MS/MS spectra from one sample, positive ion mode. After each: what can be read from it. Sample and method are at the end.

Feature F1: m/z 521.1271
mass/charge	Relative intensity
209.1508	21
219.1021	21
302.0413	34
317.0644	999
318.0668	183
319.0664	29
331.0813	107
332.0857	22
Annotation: Ion C24H25O13+, likely [M+H]+ of C24H24O13; structure open. Likely class: Flavonoids. Confidence 0.74. Elutes at 3.4 min.
Peak formulas, by exact mass: 317.0644: C16H13O7+

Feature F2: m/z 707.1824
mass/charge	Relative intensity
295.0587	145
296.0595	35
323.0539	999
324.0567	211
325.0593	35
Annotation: Ion formula probably C32H35O18+. Confidence 0.80. Elutes at 3.5 min.
Peak formulas, by exact mass: 295.0587: C17H11O5+; 323.0539: C18H11O6+

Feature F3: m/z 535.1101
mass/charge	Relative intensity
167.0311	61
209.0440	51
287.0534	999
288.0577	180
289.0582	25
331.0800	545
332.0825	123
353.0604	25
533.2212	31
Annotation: Ion formula probably C24H23O14+. Confidence 0.76. Elutes at 3.5 min.
Peak formulas, by exact mass: 167.0311: C8H7O4+; 209.0440: C10H9O5+; 287.0534: C15H11O6+; 331.0800: C17H15O7+
Structure candidates, most likely first: Luteolin 7-O-(6''-malonylglucoside), O=C(O)CC(=O)OCC1OC(Oc2cc(O)c3c(=O)cc(-c4ccc(O)c(O)c4)oc3c2)C(O)C(O)C1O as [M+H]+ (0.08); O=C(O)CC(=O)OCC1OC(Oc2cc3c(O)cc(O)cc3[o+]c2-c2ccc(O)c(O)c2)C(O)C(O)C1O as [M]+ (0.07); other (0.85)

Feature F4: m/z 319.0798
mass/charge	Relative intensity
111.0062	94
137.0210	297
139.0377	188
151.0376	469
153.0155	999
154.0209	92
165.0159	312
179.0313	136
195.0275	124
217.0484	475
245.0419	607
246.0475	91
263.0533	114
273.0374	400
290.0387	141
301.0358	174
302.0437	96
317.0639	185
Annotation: Ion C16H15O7+, likely [M+H]+ of C16H14O7; structure open. Confidence 0.83. Elutes at 3.5 min.
Peak formulas, by exact mass: 111.0062: C5H3O3+; 137.0210: C7H5O3+; 139.0377: C7H7O3+; 151.0376: C8H7O3+; 153.0155: C7H5O4+; 165.0159: C8H5O4+; 179.0313: C9H7O4+; 195.0275: C9H7O5+; 217.0484: C12H9O4+; 245.0419: C13H9O5+ loss of C3H6O2; 263.0533: C13H11O6+ loss of C3H4O; 273.0374: C14H9O6+ loss of C2H6O

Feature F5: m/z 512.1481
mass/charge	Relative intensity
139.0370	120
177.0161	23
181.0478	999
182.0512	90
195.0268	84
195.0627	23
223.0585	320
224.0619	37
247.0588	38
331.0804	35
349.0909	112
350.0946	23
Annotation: Ion C23H27O13+, likely [M+H]+ of C23H26O13; structure open. What was isolated is the M+1 isotope of that ion. Confidence 0.90. Elutes at 3.6 min.

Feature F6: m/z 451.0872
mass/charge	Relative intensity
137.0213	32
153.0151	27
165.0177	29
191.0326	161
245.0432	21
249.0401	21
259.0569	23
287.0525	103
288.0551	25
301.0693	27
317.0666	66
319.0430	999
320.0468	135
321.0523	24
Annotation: [M+H]+ of C20H18O12; a weak lead is Myricetin-3-O-xyloside, O=c1c(OC2OCC(O)C(O)C2O)c(-c2cc(O)c(O)c(O)c2)oc2cc(O)cc(O)c12 or something close to it. Likely class: Flavonoids. Confidence 0.63. Elutes at 3.7 min.
Peak formulas, by exact mass: 191.0326: C10H7O4+; 287.0525: C15H11O6+; 319.0430: C15H11O8+

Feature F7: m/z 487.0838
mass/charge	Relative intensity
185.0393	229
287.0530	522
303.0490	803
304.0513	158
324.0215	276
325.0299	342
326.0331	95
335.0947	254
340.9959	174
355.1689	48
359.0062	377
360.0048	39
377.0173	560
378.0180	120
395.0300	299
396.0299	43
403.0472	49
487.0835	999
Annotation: Likely Hyperoside, O=c1c(OC2OC(CO)C(O)C(O)C2O)c(-c2ccc(O)c(O)c2)oc2cc(O)cc(O)c12 or a close isomer (C21H20O12, [M+Na]+). Likely class: Flavonoids. Confidence 0.84. Elutes at 3.8 min.
Peak formulas, by exact mass: 185.0393: C6H10NaO5+; 303.0490: C15H11O7+; 395.0300: C18H12NaO9+ loss of C3H8O3; 487.0835: C21H20NaO12+ (precursor)
Structure candidates for C21H20O12 [M+Na]+, most likely first: Hyperoside, O=c1c(OC2OC(CO)C(O)C(O)C2O)c(-c2ccc(O)c(O)c2)oc2cc(O)cc(O)c12 (0.23); Isoquercitroside, O=c1c(OC2OC(C(O)CO)C(O)C2O)c(-c2ccc(O)c(O)c2)oc2cc(O)cc(O)c12 (0.07); Spiraeoside, O=c1c(O)c(-c2ccc(OC3OC(CO)C(O)C(O)C3O)c(O)c2)oc2cc(O)cc(O)c12 (0.04); other (0.66)

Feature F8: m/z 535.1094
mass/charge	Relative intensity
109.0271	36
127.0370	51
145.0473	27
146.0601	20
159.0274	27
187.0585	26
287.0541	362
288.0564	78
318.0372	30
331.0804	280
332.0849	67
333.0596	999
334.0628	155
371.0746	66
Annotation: Ion formula probably C24H23O14+. Likely class: Flavonoids. Confidence 0.52. Elutes at 4.2 min.
Peak formulas, by exact mass: 127.0370: C6H7O3+; 287.0541: C15H11O6+

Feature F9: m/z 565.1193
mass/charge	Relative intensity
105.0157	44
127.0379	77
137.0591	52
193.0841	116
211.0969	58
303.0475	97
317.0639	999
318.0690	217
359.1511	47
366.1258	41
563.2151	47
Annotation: [M+H]+ of C25H24O15; a weak lead is COc1c(-c2ccc(O)c(O)c2)oc2cc(OC3OC(COC(=O)CC(=O)O)C(O)C(O)C3O)cc(O)c2c1=O or something close to it. Likely class: Flavonoids. Confidence 0.52. Elutes at 4.2 min.
Peak formulas, by exact mass: 105.0157: C3H5O4+; 127.0379: C6H7O3+; 137.0591: C8H9O2+; 193.0841: C11H13O3+; 303.0475: C15H11O7+; 317.0639: C16H13O7+

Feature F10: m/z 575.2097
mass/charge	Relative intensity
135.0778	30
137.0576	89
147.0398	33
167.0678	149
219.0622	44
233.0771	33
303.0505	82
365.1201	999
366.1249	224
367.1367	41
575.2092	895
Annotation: Ion C27H36NaO12+, likely [M+Na]+ of C27H36O12; structure open. Confidence 0.85. Elutes at 4.5 min.
Peak formulas, by exact mass: 303.0505: C8H15O12+; 575.2092: C27H36NaO12+ (precursor)
Structure candidates for C27H36O12 [M+Na]+, most likely first: COc1cc(C2Oc3cc(CCCOC4OC(C)C(O)C(O)C4O)cc(OC)c3OC2CO)cc(OC)c1O (0.21); other (0.79)

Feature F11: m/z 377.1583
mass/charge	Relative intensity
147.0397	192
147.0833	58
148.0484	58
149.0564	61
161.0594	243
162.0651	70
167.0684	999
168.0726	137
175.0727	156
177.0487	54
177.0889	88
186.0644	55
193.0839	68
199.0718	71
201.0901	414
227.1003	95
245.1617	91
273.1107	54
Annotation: Ion formula probably C20H25O7+. Confidence 0.83. Elutes at 4.5 min.
Peak formulas, by exact mass: 161.0594: C10H9O2+; 167.0684: C9H11O3+; 175.0727: C11H11O2+; 177.0889: C11H13O2+; 193.0839: C11H13O3+; 199.0718: C13H11O2+; 201.0901: C13H13O2+; 273.1107: C16H17O4+

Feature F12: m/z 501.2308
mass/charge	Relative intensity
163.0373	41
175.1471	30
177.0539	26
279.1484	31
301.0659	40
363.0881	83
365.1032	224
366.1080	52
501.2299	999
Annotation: Ion C22H38NaO11+, likely [M+Na]+ of C22H38O11; structure open. A better scan would help confirm this. Confidence 0.77. Elutes at 4.5 min.
Peak formulas, by exact mass: 163.0373: C9H7O3+; 175.1471: C13H19+; 177.0539: C10H9O3+; 501.2299: C22H38NaO11+ (precursor)
Structure candidates for C22H38O11 [M+Na]+, most likely first: C=CC(C)(CCC=C(C)C)OC1OC(CO)C(OC2OC(CO)C(O)C(O)C2O)C(O)C1O (0.06); Jasminoside N, CC(C)=CCCC(C)=CCOC1OC(COC2OC(CO)C(O)C(O)C2O)C(O)C(O)C1O (0.04); C=CC(C)(CCC=C(C)C)OC1OC(COC2OC(CO)C(O)C(O)C2O)C(O)C(O)C1O (in silico) (0.03); other (0.87)

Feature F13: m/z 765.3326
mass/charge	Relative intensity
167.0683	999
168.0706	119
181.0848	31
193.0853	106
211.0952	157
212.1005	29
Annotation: Ion formula probably C38H53O16+. Confidence 0.67. Elutes at 4.5 min.
Peak formulas, by exact mass: 167.0683: C9H11O3+; 193.0853: C11H13O3+; 211.0952: C11H15O4+

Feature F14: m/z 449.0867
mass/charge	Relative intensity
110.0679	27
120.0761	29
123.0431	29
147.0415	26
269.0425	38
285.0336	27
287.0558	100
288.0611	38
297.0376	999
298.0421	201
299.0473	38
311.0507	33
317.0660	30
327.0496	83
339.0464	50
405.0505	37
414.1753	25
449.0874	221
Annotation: Likely Mururin A, O=c1cc2oc3cc4c(c5oc(O)cc(c2cc1O)c35)CC(O)C(c1ccc(O)c(O)c1)O4 (C24H16O9, [M+H]+). Likely class: Flavonoids. Confidence 0.77. Elutes at 4.6 min.
Peak formulas, by exact mass: 297.0376: C16H9O6+; 327.0496: C17H11O7+; 339.0464: C18H11O7+ (piece *C1Oc2cc3oc4cc(=O)c(O)cc4c4cc(O)oc(c2CC1O)c34); 449.0874: C24H17O9+ (precursor)
Structure candidates for C24H16O9 [M+H]+, most likely first: Mururin A, O=c1cc2oc3cc4c(c5oc(O)cc(c2cc1O)c35)CC(O)C(c1ccc(O)c(O)c1)O4 (0.77); other (0.23)

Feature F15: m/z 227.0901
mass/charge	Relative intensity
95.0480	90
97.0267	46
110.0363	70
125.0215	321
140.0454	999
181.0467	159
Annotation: [M+H]+ of C11H14O5; best candidate, uncertain: ethyl 4-hydroxy-3,5-dimethoxybenzoate, CCOC(=O)c1cc(OC)c(O)c(OC)c1. Confidence 0.67. Elutes at 4.7 min.
Peak formulas, by exact mass: 95.0480: C6H7O+; 97.0267: C5H5O2+; 125.0215: C6H5O3+; 181.0467: C9H9O4+ loss of C2H6O
Structure candidates for C11H14O5 [M+H]+, most likely first: ethyl 4-hydroxy-3,5-dimethoxybenzoate, CCOC(=O)c1cc(OC)c(O)c(OC)c1 (0.67); COc1cc(C(=O)CCO)cc(OC)c1O (0.08); other (0.25)

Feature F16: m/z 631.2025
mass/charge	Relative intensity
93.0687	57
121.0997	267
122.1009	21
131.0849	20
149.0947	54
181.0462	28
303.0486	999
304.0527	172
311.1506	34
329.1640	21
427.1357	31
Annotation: [M+H]+ of C31H34O14; a weak lead is Cypellogin A, CC(C)(O)C1CC=C(C(=O)OCC2OC(Oc3c(-c4ccc(O)c(O)c4)oc4cc(O)cc(O)c4c3=O)C(O)C(O)C2O)CC1 or something close to it. Likely class: Flavonoids. Confidence 0.53. Elutes at 4.7 min.
Peak formulas, by exact mass: 93.0687: C7H9+; 121.0997: C9H13+; 149.0947: C10H13O+; 303.0486: C15H11O7+
Structure candidates for C31H34O14 [M+H]+, most likely first: Cypellogin A, CC(C)(O)C1CC=C(C(=O)OCC2OC(Oc3c(-c4ccc(O)c(O)c4)oc4cc(O)cc(O)c4c3=O)C(O)C(O)C2O)CC1 (0.10); other (0.90)

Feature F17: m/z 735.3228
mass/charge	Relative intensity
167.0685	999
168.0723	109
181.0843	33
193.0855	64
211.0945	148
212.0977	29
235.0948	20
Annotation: Ion C37H44N8NaO7+, likely [M+Na]+ of C37H44N8O7; structure open. Another ion of the same compound would help confirm this. Confidence 0.75. Elutes at 4.8 min.
Peak formulas, by exact mass: 167.0685: C9H11O3+; 193.0855: C11H13O3+

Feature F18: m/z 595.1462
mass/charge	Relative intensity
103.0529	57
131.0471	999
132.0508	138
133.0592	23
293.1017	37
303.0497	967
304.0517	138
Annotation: [M+H]+ of C30H26O13; a weak lead is O=C(C=Cc1ccccc1)OCC1OC(Oc2c(-c3ccc(O)c(O)c3)oc3cc(O)cc(O)c3c2=O)C(O)C(O)C1O or something close to it. Confidence 0.68. Elutes at 5.0 min.
Peak formulas, by exact mass: 103.0529: C8H7+; 131.0471: C9H7O+
Structure candidates for C30H26O13 [M+H]+, most likely first: O=C(C=Cc1ccccc1)OCC1OC(Oc2c(-c3ccc(O)c(O)c3)oc3cc(O)cc(O)c3c2=O)C(O)C(O)C1O (0.68); other (0.32)

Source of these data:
Source given for the study: food metagenome
Acquired on: maXis
This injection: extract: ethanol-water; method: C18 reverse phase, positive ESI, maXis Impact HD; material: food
Study: GFOP - Food - Plate1-26;28
